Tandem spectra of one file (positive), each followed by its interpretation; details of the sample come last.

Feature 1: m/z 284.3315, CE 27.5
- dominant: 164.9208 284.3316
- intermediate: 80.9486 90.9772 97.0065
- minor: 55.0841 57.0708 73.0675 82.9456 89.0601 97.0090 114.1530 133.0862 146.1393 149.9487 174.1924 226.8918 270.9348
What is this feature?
No confident formula. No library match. The spectrum may be mixed. Eluted at 1.7 min.

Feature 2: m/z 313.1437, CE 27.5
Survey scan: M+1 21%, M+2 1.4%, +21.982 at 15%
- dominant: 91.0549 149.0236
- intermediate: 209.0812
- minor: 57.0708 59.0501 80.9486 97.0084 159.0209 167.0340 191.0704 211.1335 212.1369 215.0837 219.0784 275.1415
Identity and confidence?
[M+H]+ of C19H20O4; probably Benzyl butyl phthalate, CCCCOC(=O)c1ccccc1C(=O)OCc1ccccc1 or a near isomer. Likely class: Benzene and substituted derivatives. Eluted at 1.7 min.
Peaks:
  209.0812 C11H13O4+ (loss of C8H8)
  149.0236 C8H5O3+ (loss of C11H16O)
  91.0549 C7H7+
Possible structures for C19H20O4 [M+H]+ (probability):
  Benzyl butyl phthalate, CCCCOC(=O)c1ccccc1C(=O)OCc1ccccc1 (0.83)
  other (0.17)

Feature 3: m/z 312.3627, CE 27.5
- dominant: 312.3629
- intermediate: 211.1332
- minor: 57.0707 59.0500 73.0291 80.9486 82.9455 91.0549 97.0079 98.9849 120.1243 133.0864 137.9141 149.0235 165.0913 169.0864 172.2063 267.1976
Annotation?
Small ions: 172.2063 C11H26N+, 91.0549 C7H7+, 73.0291 C3H5O2+. Often a marker: 91.0549 (benzyl or tropylium); isomers are possible. No confident formula. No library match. The spectrum may be mixed. Eluted at 1.7 min.

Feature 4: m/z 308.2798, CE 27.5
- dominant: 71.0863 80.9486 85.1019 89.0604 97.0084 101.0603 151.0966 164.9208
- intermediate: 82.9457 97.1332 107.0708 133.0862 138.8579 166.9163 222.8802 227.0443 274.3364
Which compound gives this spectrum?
Likely formula C16H34O4 ([M+NH4]+, ion C16H38NO4+). Much of the strong signal is not assigned to this ion. The spectrum may be mixed. Eluted at 1.7 min.

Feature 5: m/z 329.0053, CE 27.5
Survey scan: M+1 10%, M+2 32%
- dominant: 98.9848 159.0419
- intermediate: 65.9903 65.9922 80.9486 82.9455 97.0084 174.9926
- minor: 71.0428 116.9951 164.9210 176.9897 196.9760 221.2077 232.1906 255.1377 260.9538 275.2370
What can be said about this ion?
Best ion formula, uncertain: C9H19Cl3O4P+. The selected precursor is its M+2 isotope peak. Eluted at 1.7 min.

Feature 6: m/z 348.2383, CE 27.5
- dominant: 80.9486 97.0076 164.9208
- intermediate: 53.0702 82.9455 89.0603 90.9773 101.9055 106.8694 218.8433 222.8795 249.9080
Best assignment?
Best ion formula, uncertain: C17H34NO6+. This spectrum alone may not be enough to confirm it. Much of the strong signal is not assigned to this ion. The spectrum may be mixed. Eluted at 1.7 min.

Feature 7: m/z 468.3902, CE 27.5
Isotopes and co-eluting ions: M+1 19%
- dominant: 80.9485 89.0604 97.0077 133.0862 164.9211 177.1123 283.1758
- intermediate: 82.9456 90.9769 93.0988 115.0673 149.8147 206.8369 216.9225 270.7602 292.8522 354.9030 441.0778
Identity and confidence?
Tentatively Hexaethylene glycol monododecyl ether, CCCCCCCCCCCCOCCOCCOCCOCCOCCOCCO or a related isomer (C24H50O7, [M+NH4]+). Much of the strong signal is not assigned to this ion. Eluted at 1.7 min.

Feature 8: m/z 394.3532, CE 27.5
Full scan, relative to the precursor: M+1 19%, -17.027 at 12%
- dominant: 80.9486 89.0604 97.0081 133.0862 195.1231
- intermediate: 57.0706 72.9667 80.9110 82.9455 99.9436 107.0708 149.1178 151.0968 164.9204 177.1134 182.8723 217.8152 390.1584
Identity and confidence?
Likely formula C21H44O5 ([M+NH4]+, ion C21H48NO5+). Likely class: Organooxygen compounds. Eluted at 1.8 min.
Peaks:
  195.1231 C8H19O5+ (loss of C13H29N)
  151.0968 C6H15O4+
  149.1178 C7H17O3+
  107.0708 C4H11O3+
  57.0706 C4H9+
Possible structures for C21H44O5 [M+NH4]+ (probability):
  2-[2-[2-(2-tridecoxyethoxy)ethoxy]ethoxy]ethanol, CCCCCCCCCCCCCOCCOCCOCCOCCO (0.23)
  CCCCCCCCCCCC(C)OCCOCCOCCOCCO (in silico) (0.04)
  other (0.73)

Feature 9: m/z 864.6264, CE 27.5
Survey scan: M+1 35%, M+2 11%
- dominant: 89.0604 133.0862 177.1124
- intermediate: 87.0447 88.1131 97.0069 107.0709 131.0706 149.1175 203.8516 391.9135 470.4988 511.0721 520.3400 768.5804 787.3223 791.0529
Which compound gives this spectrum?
Best ion formula, uncertain: C42H90NO16+. Eluted at 1.8 min.
Peaks:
  177.1124 C8H17O4+
  149.1175 C7H17O3+
  133.0862 C6H13O3+
  131.0706 C6H11O3+
  107.0709 C4H11O3+
  89.0604 C4H9O2+
  87.0447 C4H7O2+
Possible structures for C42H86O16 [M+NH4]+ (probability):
  CCCCCCCCCCCCOCCOCCOCCOCCOCCOCCOCCOCCOCCOCCOCCOCCOCCOCCOCCO (0.52)
  other (0.48)

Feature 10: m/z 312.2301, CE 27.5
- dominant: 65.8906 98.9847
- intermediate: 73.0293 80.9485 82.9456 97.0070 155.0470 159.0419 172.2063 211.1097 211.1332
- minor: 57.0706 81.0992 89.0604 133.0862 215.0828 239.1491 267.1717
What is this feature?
Best ion formula, uncertain: C14H35NO4P+. Likely class: Organic phosphoric acids and derivatives. A better scan would help confirm this. The spectrum may be mixed. Eluted at 1.8 min.
Peaks:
  211.1097 C8H20O4P+ (loss of C6H15N)
  172.2063 C11H26N+ (loss of C3H9O4P)
  155.0470 C4H12O4P+ (loss of C10H23N)
  98.9847 H4O4P+
  57.0706 C4H9+

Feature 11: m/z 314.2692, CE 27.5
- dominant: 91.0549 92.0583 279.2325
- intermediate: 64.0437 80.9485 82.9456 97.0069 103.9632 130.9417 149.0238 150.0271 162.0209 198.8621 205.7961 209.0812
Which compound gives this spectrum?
A weak lead: FA 18:2;O, C18H32O3, [M+NH4]+. The spectrum may be mixed. Eluted at 1.8 min.

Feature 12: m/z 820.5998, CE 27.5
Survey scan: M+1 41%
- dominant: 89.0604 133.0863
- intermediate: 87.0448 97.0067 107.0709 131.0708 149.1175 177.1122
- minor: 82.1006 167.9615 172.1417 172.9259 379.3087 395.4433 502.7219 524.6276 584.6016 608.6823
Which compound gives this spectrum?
Best ion formula, uncertain: C40H86NO15+. Eluted at 1.8 min.
Peaks:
  177.1122 C8H17O4+
  149.1175 C7H17O3+
  133.0863 C6H13O3+
  131.0708 C6H11O3+
  107.0709 C4H11O3+
  89.0604 C4H9O2+
  87.0448 C4H7O2+
Possible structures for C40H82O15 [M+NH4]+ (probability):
  CCCCCCCCCCCCOCCOCCOCCOCCOCCOCCOCCOCCOCCOCCOCCOCCOCCOCCO (0.50)
  other (0.50)

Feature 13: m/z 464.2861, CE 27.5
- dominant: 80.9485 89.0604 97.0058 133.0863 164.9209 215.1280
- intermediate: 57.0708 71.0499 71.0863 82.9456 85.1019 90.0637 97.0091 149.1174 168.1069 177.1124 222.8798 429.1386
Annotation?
Best ion formula, uncertain: C22H42NO9+. The spectrum may be mixed. Eluted at 1.8 min.
Peaks:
  215.1280 C11H19O4+
  177.1124 C8H17O4+
  149.1174 C7H17O3+
  133.0863 C6H13O3+
  89.0604 C4H9O2+
  85.1019 C6H13+
  71.0863 C5H11+
  71.0499 C4H7O+
  57.0708 C4H9+

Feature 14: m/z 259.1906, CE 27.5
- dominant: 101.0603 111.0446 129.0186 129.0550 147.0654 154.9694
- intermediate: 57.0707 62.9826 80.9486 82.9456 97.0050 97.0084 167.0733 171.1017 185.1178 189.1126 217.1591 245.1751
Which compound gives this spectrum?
Likely formula C14H26O4 ([M+H]+, ion C14H27O4+). Likely class: Fatty Acyls. The spectrum may be mixed. Eluted at 1.8 min.
Peaks:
  245.1751 C13H25O4+ (loss of CH2)
  189.1126 C9H17O4+ (loss of C5H10)
  185.1178 C10H17O3+ (loss of C4H10O)
  171.1017 C9H15O3+ (loss of C5H12O)
  147.0654 C6H11O4+ (loss of C8H16)
  129.0550 C6H9O3+ (loss of C8H18O)
  111.0446 C6H7O2+ (loss of C8H20O2)
  101.0603 C5H9O2+ (loss of C9H18O2)
  57.0707 C4H9+
Possible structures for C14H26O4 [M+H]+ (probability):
  Diisobutyl adipate, CC(C)COC(=O)CCCCC(=O)OCC(C)C (0.30)
  dibutyladipate, CCCCOC(=O)CCCCC(=O)OCCCC (0.21)
  other (0.49)

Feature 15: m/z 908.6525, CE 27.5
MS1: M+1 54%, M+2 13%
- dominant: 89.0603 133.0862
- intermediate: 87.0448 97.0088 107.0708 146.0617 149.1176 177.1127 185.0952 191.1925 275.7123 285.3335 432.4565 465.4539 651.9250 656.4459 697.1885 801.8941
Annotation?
Likely formula C44H90O17 ([M+NH4]+, ion C44H94NO17+). Eluted at 1.8 min.
Peaks:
  432.4565 C30H58N+
  177.1127 C8H17O4+
  149.1176 C7H17O3+
  133.0862 C6H13O3+
  107.0708 C4H11O3+
  89.0603 C4H9O2+
  87.0448 C4H7O2+
Possible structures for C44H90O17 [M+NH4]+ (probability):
  CCCCCCCCCCCCOCCOCCOCCOCCOCCOCCOCCOCCOCCOCCOCCOCCOCCOCCOCCOCCO (0.44)
  other (0.56)

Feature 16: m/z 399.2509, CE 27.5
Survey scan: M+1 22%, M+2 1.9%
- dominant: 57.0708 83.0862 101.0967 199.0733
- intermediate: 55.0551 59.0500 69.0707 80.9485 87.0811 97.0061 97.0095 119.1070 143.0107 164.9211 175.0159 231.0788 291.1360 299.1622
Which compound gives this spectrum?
[M+H]+ of C18H39O7P, probably Tri(butoxyethyl)phosphate, CCCCOCCOP(=O)(OCCOCCCC)OCCOCCCC. Likely class: Organic phosphoric acids and derivatives. Eluted at 1.9 min.
Peaks:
  299.1622 C12H28O6P+ from *OP(=O)(OCCOCCCC)OCCOCCCC
  199.0733 C6H16O5P+
  175.0159 C6H8O4P+
  143.0107 C2H8O5P+
  119.1070 C6H15O2+ from *OCCOCCCC
  101.0967 C6H13O+ from *CCOCCCC
  97.0061 CH6O3P+
  87.0811 C5H11O+ from *COCCCC
  83.0862 C6H11+
  69.0707 C5H9+
  59.0500 C3H7O+
  57.0708 C4H9+ from *CCCC
  55.0551 C4H7+
Possible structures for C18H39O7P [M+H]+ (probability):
  Tri(butoxyethyl)phosphate, CCCCOCCOP(=O)(OCCOCCCC)OCCOCCCC (0.82)
  other (0.18)

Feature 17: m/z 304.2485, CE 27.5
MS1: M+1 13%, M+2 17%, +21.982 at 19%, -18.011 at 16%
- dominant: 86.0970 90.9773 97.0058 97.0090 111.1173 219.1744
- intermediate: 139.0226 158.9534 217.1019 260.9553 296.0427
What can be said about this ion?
Best ion formula, uncertain: C16H34NO4+. A better scan would help confirm this. Eluted at 1.9 min.
Peaks:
  219.1744 C15H23O+ (loss of CH11NO3)
  111.1173 C8H15+ (loss of C8H19NO4)

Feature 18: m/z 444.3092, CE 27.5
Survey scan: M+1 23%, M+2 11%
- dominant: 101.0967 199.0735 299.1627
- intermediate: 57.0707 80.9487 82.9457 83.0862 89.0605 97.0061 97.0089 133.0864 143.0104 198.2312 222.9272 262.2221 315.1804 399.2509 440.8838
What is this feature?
Likely formula C20H43O7P ([M+NH4]+, ion C20H47NO7P+). A better scan would help confirm this. Eluted at 1.9 min.
Peaks:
  399.2509 C18H40O7P+ (loss of C2H7N)
  299.1627 C12H28O6P+ (loss of C8H19NO)
  199.0735 C6H16O5P+
  143.0104 C2H8O5P+
  133.0864 C6H13O3+
  101.0967 C6H13O+
  97.0061 CH6O3P+
  89.0605 C4H9O2+
  83.0862 C6H11+
  57.0707 C4H9+

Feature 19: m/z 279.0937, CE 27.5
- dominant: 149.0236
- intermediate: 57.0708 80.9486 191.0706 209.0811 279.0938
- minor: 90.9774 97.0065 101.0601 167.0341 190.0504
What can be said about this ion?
Best ion formula, uncertain: C18H16OP+. This spectrum alone may not be enough to confirm it. Much of the strong signal is not assigned to this ion. The spectrum may be mixed. Eluted at 1.9 min.

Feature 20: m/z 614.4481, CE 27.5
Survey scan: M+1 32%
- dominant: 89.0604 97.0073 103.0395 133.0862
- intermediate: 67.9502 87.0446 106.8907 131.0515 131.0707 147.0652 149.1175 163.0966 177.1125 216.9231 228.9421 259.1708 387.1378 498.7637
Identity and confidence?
Likely formula C30H60O11 ([M+NH4]+, ion C30H64NO11+). Likely class: Carboxylic acids and derivatives. Eluted at 1.9 min.
Peaks:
  259.1708 C17H23O2+
  177.1125 C8H17O4+
  163.0966 C7H15O4+
  149.1175 C7H17O3+
  147.0652 C6H11O4+
  133.0862 C6H13O3+
  131.0707 C6H11O3+
  103.0395 C4H7O3+
  89.0604 C4H9O2+
  87.0446 C4H7O2+
Possible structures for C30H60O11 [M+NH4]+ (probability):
  CCCCCCCCCCCCOCCOCCOCCOCCOCCOCCOCCOCCOCC(=O)O (0.24)
  CCCCCCCCOCCOCCOCCOCCOCCOCCOCCOCCOCC(=O)OC(C)(C)C (0.19)
  other (0.57)

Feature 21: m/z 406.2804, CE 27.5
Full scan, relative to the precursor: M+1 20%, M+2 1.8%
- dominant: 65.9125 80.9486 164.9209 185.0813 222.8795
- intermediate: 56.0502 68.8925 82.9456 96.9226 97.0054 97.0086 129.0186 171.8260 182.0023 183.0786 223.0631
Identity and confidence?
The ion is C20H40NO7+. A better scan would help confirm this. Much of the strong signal is not assigned to this ion. Eluted at 1.9 min.

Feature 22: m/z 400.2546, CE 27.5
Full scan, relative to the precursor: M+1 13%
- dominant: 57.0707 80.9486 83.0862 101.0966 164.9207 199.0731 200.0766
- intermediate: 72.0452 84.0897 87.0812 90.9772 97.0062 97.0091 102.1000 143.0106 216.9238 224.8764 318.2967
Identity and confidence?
The ion is C18H40O7P+. The selected precursor is its M+1 isotope peak. Eluted at 1.9 min.

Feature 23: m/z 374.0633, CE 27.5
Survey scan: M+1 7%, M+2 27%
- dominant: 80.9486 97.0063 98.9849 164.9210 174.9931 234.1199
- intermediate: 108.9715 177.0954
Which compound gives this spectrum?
Likely inorganic or metal-containing ion. A better scan would help confirm this. Eluted at 1.9 min.

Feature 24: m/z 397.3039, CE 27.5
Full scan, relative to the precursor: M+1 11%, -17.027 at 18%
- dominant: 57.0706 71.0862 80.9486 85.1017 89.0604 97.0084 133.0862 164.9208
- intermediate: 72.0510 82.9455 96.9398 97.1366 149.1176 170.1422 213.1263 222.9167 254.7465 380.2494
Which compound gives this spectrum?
Small ions: 149.1176 C7H17O3+, 133.0862 C6H13O3+, 89.0604 C4H9O2+, 85.1017 C6H13+, 71.0862 C5H11+, 57.0706 C4H9+. Often a marker: 133.0862 (polyethylene glycol unit), 89.0604 (polyethylene glycol unit); isomers are possible. No confident formula. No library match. Eluted at 2.0 min.

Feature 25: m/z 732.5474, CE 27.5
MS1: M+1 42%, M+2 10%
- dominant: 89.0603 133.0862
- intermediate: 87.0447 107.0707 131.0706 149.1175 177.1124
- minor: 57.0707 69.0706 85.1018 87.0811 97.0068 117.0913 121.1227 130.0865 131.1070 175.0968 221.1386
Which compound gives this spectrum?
Tentatively CCCCCCCCCCCCOCCOCCOCCOCCOCCOCCOCCOCCOCCOCCOCCOCCO or a related isomer (C36H74O13, [M+NH4]+). Likely class: Organooxygen compounds. Eluted at 2.0 min.
Peaks:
  177.1124 C8H17O4+
  149.1175 C7H17O3+
  133.0862 C6H13O3+
  131.0706 C6H11O3+
  107.0707 C4H11O3+
  89.0603 C4H9O2+
  87.0811 C5H11O+
  87.0447 C4H7O2+
Possible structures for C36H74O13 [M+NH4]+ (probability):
  CCCCCCCCCCCCOCCOCCOCCOCCOCCOCCOCCOCCOCCOCCOCCOCCO (0.50)
  other (0.50)

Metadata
Sample origin: Homo sapiens
Mass spectrometer: Thermo Q Exactive Orbitrap
Study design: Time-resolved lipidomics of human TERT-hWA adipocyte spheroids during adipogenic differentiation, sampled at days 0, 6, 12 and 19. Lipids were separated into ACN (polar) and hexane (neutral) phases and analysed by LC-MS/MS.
Run details: treatment: adipogenic differentiation cocktail; strain: TERT-hWA; material: Adipocyte spheroids; extract: hexane phase; method: hexane phase; reversed phase C18; positive mode; time: day 19
Title: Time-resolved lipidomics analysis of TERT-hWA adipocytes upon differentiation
